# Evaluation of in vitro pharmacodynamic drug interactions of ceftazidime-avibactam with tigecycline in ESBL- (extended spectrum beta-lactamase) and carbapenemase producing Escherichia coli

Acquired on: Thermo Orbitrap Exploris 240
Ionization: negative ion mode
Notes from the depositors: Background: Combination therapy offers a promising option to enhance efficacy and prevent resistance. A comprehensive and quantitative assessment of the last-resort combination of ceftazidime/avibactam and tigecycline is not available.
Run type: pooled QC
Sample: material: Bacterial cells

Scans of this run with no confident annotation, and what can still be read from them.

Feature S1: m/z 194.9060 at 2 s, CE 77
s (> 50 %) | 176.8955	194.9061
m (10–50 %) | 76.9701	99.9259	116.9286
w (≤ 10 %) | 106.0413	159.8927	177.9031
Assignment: Reads as inorganic or metal-containing ion. Confidence 0.80.

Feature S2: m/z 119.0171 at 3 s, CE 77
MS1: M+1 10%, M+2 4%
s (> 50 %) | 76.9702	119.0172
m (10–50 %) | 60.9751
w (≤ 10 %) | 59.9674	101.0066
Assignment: Best ion formula, uncertain: C4H7O2S-. Likely class: Sulfonyls. Confidence 0.51.
Peaks: 60.9751 CHOS- (loss of C3H6O); 76.9702 CHO2S- (loss of C3H6); 101.0066 C4H5OS- (loss of H2O); 119.0172 C4H7O2S- precursor

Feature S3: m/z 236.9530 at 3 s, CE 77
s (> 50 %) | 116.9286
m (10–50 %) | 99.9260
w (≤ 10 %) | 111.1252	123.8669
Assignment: Reads as inorganic or metal-containing ion. This scan alone may not settle the call. Confidence 0.78.

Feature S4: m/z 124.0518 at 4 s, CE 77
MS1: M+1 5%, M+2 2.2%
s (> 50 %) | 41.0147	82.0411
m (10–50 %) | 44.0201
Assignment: Ion C5H6N3O-, likely [M-H]- of C5H7N3O; structure open. Confidence 0.82.
Peaks: 82.0411 C3H4N3- (loss of C2H2O)

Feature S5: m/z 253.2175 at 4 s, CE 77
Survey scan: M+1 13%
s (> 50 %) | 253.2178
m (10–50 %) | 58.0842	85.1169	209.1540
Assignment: Tentatively the lipid FA 16:1 (C16H30O2, [M-H]-). Confidence 0.52.
Peaks: 209.1540 C13H21O2- (loss of C3H8); 253.2178 C16H29O2- precursor

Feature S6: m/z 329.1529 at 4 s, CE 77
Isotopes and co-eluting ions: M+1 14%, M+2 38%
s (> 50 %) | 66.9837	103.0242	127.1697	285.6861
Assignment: Composition C17H26ClO4-; not identified further. Another ion of the same compound would help confirm this. Some main peaks are unassigned, so the spectrum may be mixed.

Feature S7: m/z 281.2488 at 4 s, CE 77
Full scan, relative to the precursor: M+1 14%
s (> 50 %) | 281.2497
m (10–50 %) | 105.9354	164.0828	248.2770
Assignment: Composition C18H33O2-; not identified further.

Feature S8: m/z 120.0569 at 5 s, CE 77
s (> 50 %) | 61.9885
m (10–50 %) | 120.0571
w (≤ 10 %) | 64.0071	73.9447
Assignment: Composition C6H6N3-; not identified further. This scan alone may not settle the call. Some main peaks are unassigned, so the spectrum may be mixed. The spectrum may be mixed.

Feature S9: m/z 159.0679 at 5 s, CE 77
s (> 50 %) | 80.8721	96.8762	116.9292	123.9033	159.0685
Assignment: Best ion formula, uncertain: C8H7N4-. Some main peaks are unassigned, so the spectrum may be mixed. The spectrum may be mixed.

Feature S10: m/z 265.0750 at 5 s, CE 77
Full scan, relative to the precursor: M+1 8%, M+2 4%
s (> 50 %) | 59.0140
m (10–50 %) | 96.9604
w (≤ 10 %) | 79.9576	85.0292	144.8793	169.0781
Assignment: Best ion formula, uncertain: C10H17O6S-. This scan alone may not settle the call. Confidence 0.87.
Peaks: 59.0140 C2H3O2-; 85.0292 C4H5O2-; 96.9604 HO4S-

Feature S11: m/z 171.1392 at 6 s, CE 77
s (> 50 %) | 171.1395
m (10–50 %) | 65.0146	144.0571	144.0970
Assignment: Composition C10H19O2-; not identified further. The spectrum may be mixed.

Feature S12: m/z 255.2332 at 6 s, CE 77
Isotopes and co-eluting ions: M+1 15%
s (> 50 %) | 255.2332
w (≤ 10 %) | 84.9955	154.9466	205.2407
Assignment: Composition C16H31O2-; not identified further.

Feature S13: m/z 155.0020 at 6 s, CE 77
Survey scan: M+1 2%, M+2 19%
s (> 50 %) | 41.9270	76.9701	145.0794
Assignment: Best ion formula, uncertain: C3H7O5S-.

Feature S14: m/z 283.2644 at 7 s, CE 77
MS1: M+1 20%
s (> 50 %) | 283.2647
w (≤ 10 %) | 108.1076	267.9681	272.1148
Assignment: Composition C18H35O2-; not identified further.

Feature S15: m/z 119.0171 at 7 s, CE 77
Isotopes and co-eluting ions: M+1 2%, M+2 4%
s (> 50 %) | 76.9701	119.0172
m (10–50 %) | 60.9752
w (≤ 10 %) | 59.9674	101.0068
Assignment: Best ion formula, uncertain: C4H7O2S-. Likely class: Sulfonyls. Confidence 0.51.
Peaks: 60.9752 CHOS- (loss of C3H6O); 76.9701 CHO2S- (loss of C3H6); 101.0068 C4H5OS- (loss of H2O); 119.0172 C4H7O2S- precursor

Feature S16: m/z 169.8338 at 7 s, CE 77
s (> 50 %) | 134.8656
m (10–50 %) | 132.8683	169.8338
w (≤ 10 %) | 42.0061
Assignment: Reads as inorganic or metal-containing ion. This scan alone may not settle the call. Confidence 0.78.

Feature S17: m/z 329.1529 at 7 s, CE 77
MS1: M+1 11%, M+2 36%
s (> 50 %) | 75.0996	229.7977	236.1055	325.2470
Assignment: Composition C17H26ClO4-; not identified further. Another ion of the same compound would help confirm this. Some main peaks are unassigned, so the spectrum may be mixed.

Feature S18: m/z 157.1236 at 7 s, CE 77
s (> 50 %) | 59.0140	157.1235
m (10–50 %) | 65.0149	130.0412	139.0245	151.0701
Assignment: Ion C9H17O2-, likely [M-H]- of C9H18O2; structure open. The spectrum may be mixed.

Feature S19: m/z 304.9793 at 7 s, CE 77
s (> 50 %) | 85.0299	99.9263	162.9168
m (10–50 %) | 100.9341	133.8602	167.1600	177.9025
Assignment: Reads as inorganic or metal-containing ion. Confidence 0.80.

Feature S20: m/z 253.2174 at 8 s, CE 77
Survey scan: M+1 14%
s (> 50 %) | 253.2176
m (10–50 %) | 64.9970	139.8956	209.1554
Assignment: Tentatively the lipid FA 16:1 (C16H30O2, [M-H]-).

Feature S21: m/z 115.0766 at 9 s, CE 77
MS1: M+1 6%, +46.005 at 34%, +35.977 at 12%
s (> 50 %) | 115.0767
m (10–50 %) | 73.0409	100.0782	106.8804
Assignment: Composition C6H11O2-; not identified further.

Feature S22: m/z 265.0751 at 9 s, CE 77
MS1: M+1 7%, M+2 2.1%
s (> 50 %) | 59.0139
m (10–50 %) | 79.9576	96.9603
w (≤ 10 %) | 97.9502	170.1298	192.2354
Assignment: Best ion formula, uncertain: C10H17O6S-. This scan alone may not settle the call. Confidence 0.85.
Peaks: 59.0139 C2H3O2-; 96.9603 HO4S-
